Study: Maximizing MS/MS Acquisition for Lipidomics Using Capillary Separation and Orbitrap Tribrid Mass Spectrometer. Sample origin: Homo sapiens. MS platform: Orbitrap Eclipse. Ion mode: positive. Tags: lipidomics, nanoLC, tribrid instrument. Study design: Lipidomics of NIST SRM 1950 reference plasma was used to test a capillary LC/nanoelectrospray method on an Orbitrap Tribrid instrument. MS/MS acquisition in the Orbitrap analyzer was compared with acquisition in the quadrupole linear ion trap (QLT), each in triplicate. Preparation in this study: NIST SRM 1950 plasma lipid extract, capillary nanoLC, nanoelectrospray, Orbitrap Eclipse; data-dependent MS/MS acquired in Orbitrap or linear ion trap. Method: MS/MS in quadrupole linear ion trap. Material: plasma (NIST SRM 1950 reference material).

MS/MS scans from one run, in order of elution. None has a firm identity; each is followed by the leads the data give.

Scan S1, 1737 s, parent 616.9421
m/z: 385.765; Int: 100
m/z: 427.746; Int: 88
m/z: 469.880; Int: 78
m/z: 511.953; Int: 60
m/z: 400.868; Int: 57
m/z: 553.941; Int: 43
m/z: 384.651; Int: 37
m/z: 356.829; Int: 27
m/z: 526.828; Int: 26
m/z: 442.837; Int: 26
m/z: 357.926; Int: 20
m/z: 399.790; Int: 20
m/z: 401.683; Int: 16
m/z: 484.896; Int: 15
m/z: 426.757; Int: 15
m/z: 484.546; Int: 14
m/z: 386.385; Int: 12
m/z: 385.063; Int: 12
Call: Likely inorganic or metal-containing ion. Estimated probability 0.65.

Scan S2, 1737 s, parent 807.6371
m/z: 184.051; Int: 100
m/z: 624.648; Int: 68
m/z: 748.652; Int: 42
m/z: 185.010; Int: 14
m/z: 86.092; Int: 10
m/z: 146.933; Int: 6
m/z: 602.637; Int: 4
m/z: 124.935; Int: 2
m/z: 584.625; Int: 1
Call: Tentative composition C45H89N2NaO6P+. This scan alone may not settle the call.

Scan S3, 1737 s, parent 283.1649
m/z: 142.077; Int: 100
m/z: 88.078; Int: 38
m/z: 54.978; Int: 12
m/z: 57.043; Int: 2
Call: Tentative composition C14H23N2O4+. This scan alone may not settle the call. Estimated probability 0.73.
Annotated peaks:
142.077 C11H10+•
Possible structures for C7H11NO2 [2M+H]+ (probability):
1-morpholin-4-ylprop-2-en-1-one, C=CC(=O)N1CCOCC1, p=0.24
not listed, p=0.76

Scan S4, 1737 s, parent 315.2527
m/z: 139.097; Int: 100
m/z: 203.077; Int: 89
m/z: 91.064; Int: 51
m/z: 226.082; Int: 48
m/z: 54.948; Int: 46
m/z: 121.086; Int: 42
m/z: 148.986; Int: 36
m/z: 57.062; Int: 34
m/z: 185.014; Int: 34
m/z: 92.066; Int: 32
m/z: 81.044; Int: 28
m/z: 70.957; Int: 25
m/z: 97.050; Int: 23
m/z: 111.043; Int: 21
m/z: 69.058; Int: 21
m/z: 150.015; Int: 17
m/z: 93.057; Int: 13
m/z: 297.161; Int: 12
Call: The ion is C18H35O4+. This scan alone may not settle the call. Much of the strong signal is not assigned to this ion.

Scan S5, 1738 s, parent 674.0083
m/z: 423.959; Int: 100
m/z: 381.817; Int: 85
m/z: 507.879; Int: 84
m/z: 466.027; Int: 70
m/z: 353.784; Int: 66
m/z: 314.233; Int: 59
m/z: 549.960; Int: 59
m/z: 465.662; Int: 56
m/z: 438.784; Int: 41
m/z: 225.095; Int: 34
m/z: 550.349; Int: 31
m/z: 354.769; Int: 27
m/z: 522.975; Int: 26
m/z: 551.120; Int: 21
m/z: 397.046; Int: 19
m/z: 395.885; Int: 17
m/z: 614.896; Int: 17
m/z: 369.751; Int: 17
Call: Likely inorganic or metal-containing ion. Estimated probability 0.65.

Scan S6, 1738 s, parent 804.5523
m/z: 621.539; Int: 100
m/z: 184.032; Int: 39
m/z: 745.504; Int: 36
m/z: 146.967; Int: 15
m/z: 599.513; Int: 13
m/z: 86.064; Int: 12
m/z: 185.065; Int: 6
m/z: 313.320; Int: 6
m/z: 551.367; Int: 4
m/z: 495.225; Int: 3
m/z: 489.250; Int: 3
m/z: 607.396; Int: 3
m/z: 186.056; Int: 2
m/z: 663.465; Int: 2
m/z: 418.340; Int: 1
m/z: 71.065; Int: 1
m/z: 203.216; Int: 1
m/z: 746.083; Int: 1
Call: Tentatively the lipid PC 36:4 (C44H80NO8P, [M+Na]+). This scan alone may not settle the call. Estimated probability 0.57.
Annotated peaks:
621.539 C37H74NaO5+

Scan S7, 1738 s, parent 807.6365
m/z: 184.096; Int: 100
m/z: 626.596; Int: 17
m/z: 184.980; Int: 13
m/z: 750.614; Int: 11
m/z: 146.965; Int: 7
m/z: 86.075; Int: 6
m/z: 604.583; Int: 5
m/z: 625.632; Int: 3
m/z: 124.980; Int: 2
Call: Likely the lipid SM 40:2;O2 (C45H89N2O6P, [M+Na]+). This scan alone may not settle the call. Estimated probability 0.88.
Annotated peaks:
184.096 C9H14NO3+

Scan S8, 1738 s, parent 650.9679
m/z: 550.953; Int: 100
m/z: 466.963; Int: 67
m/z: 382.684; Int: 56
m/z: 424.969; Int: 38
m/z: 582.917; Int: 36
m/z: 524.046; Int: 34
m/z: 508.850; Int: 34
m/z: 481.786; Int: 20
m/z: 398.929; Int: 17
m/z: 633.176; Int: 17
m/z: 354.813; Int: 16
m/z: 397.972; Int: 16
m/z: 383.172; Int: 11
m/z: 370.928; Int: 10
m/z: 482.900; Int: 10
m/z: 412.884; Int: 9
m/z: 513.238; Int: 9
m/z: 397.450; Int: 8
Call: Likely inorganic or metal-containing ion. Estimated probability 0.65.

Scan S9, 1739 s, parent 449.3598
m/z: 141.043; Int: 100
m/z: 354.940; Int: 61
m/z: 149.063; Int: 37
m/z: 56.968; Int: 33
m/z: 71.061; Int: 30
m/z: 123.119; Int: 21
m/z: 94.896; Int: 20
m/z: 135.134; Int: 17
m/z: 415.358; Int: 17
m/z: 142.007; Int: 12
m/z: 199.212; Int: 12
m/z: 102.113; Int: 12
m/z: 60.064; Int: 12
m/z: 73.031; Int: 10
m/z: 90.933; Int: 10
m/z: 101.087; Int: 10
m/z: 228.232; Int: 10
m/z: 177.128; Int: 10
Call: Tentative composition C26H50NaO4+. This scan alone may not settle the call. Much of the strong signal is not assigned to this ion.

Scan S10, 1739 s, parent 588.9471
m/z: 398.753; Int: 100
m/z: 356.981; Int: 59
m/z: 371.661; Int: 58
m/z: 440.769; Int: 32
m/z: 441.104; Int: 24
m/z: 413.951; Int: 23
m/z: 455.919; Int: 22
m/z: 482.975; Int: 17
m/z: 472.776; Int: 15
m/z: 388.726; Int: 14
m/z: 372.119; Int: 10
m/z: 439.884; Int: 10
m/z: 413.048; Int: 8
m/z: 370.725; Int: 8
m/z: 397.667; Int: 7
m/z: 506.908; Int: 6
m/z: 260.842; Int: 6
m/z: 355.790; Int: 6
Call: Likely inorganic or metal-containing ion. Estimated probability 0.65.

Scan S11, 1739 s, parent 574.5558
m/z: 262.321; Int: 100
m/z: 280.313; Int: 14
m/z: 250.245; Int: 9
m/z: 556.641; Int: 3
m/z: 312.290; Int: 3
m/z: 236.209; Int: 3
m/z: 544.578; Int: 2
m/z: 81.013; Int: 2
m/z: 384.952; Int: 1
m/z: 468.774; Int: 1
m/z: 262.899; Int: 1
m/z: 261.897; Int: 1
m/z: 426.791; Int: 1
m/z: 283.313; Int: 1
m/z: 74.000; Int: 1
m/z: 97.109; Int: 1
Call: The ion is C38H72NO2+. This scan alone may not settle the call. Much of the strong signal is not assigned to this ion.

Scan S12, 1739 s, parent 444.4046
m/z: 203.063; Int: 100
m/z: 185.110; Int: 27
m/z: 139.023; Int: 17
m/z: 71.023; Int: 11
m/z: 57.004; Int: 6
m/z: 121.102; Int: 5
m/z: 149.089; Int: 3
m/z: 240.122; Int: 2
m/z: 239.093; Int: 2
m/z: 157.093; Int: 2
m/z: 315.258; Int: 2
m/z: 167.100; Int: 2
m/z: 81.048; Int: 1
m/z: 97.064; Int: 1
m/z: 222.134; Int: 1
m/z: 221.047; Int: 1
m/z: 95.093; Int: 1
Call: Tentative composition C26H54NO4+. This scan alone may not settle the call. Much of the strong signal is not assigned to this ion.

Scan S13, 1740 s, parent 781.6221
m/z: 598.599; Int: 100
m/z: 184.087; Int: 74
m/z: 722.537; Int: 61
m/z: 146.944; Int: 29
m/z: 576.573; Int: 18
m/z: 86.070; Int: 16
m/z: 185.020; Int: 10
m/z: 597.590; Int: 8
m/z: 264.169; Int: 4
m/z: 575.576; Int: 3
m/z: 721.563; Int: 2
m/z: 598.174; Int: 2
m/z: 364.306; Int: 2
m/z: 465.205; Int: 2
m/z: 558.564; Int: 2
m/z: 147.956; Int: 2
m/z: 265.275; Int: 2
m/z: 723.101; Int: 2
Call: Tentatively the lipid SM 40:4;O2 (C45H85N2O6P, [M+H]+). This scan alone may not settle the call. Estimated probability 0.65.
Annotated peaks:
184.087 C13H12O+•
185.020 C4H10O6P+
597.590 C37H77N2O3+

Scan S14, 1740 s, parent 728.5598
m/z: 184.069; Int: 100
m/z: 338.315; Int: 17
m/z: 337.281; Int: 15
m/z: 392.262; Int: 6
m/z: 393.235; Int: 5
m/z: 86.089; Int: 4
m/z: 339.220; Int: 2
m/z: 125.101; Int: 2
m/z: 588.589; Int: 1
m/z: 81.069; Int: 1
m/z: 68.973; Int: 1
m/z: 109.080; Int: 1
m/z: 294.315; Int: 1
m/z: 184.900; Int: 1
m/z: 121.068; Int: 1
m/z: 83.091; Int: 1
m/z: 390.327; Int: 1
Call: Tentative composition C41H79NO7P+.

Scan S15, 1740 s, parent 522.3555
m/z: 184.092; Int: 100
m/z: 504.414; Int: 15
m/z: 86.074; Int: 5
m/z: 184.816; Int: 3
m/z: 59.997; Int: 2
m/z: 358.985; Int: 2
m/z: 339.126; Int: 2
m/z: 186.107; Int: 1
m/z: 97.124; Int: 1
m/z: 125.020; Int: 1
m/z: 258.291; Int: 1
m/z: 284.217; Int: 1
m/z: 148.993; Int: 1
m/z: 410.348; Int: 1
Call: The ion is C26H53NO7P+. This scan alone may not settle the call. Much of the strong signal is not assigned to this ion.
